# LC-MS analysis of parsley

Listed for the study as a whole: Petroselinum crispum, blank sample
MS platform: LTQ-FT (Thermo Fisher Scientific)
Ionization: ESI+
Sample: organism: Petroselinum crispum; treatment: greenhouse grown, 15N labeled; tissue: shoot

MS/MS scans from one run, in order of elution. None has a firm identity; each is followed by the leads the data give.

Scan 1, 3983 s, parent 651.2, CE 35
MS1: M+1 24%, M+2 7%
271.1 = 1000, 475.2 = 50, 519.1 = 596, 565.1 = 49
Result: Composition C29H31O17+; not identified further. This scan alone may not settle the call. Confidence 0.98.

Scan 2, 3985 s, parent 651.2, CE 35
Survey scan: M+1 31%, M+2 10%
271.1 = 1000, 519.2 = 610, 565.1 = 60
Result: Composition C29H31O17+; not identified further. This scan alone may not settle the call.

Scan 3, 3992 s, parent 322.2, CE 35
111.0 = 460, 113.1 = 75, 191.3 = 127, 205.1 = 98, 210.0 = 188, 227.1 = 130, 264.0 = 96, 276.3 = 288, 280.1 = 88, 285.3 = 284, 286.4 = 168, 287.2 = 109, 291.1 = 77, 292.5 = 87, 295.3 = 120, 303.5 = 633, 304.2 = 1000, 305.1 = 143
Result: Ion formula probably C14H28NO7+. This spectrum alone may not be enough to confirm it.

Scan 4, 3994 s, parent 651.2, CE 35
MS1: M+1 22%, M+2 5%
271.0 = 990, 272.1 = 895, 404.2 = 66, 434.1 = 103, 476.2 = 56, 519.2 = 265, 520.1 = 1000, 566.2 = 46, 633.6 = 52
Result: Composition C29H31O17+; not identified further. This scan alone may not settle the call.

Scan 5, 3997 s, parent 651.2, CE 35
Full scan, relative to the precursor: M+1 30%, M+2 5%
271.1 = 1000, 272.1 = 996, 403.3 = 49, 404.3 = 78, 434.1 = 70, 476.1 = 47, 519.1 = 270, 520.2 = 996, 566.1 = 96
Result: Composition C29H31O17+; not identified further. This scan alone may not settle the call.

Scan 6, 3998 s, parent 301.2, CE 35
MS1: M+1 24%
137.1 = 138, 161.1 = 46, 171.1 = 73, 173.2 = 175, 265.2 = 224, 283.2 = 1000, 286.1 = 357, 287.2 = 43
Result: Ion formula probably C20H29O2+. This scan alone may not settle the call.

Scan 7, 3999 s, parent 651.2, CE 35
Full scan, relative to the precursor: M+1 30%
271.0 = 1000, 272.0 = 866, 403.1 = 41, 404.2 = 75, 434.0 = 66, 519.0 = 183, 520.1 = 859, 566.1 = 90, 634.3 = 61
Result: Composition C29H31O17+; not identified further. This scan alone may not settle the call.

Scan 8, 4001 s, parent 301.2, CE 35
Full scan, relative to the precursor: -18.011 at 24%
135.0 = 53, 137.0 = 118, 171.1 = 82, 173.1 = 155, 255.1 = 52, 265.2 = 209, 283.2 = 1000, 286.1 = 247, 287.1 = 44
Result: Ion formula probably C20H29O2+. This scan alone may not settle the call.

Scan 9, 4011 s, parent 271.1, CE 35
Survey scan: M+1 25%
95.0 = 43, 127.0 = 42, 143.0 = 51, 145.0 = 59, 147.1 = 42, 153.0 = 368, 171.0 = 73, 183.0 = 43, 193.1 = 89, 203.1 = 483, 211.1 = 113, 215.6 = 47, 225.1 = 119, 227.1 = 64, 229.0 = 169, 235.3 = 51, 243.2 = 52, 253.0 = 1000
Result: Composition C15H11O5+; not identified further. This scan alone may not settle the call.

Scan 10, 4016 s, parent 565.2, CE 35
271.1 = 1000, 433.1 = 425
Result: Ion formula probably C26H29O14+. This spectrum alone may not be enough to confirm it.

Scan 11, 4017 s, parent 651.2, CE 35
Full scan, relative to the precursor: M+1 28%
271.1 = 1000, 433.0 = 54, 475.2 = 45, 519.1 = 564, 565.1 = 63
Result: C29H31O17+; most likely C29H30O17 as [M+H]+. No structure assigned. This scan alone may not settle the call. Confidence 0.77.

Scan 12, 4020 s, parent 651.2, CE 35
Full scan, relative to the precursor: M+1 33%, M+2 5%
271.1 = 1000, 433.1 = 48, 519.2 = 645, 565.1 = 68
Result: Composition C29H31O17+; not identified further. This scan alone may not settle the call.

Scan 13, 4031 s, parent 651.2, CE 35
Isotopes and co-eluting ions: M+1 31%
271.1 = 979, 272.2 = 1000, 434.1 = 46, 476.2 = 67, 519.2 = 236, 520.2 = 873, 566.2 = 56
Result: Composition C29H31O17+; not identified further. This scan alone may not settle the call.

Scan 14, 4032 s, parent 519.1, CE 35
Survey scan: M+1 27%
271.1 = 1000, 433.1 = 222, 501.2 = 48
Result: Composition C24H23O13+; not identified further. This scan alone may not settle the call.

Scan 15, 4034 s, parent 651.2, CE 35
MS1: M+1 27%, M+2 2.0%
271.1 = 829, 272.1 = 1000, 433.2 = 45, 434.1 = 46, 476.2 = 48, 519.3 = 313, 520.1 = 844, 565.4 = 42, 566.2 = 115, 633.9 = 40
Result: Composition C29H31O17+; not identified further. This scan alone may not settle the call.

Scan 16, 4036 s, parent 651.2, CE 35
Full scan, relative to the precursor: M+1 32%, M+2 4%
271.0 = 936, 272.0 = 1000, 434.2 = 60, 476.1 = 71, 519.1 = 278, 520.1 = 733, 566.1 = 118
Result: Composition C29H31O17+; not identified further. This scan alone may not settle the call.

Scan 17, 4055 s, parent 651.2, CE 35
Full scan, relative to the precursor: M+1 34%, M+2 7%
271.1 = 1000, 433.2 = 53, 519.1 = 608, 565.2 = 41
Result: Composition C29H31O17+; not identified further. This scan alone may not settle the call.

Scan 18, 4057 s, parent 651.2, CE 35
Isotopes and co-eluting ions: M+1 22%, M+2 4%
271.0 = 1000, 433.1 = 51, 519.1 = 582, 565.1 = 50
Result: Composition C29H31O17+; not identified further. This scan alone may not settle the call. Confidence 0.98.

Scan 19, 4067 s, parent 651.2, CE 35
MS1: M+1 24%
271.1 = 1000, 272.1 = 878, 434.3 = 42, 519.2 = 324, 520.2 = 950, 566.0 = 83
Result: Composition C29H31O17+; not identified further. This scan alone may not settle the call. Confidence 0.98.

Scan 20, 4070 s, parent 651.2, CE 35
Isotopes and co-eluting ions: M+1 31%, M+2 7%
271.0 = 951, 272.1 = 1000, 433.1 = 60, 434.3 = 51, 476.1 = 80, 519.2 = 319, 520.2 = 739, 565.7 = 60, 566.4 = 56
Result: Ion formula probably C29H31O17+. This spectrum alone may not be enough to confirm it.

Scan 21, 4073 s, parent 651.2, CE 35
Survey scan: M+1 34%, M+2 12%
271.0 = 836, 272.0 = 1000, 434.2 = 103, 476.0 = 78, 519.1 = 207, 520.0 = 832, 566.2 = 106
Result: Ion formula probably C29H31O17+. This spectrum alone may not be enough to confirm it.

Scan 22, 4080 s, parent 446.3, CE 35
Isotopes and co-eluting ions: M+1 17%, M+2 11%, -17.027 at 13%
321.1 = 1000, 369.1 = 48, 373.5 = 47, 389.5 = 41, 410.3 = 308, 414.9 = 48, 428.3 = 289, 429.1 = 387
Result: Ion formula probably C19H36N5O7+. This spectrum alone may not be enough to confirm it.

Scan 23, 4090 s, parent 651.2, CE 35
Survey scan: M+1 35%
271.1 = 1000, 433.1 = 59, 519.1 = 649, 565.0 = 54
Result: Composition C29H31O17+; not identified further. This scan alone may not settle the call. Confidence 0.98.

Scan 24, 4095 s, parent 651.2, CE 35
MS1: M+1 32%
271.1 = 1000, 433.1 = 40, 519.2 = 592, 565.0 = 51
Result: Composition C29H31O17+; not identified further. This scan alone may not settle the call.

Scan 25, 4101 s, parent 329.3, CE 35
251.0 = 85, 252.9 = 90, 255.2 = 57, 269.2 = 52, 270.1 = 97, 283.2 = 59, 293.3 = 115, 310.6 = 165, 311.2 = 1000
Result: Ion formula probably C18H37N2O3+. This spectrum alone may not be enough to confirm it.
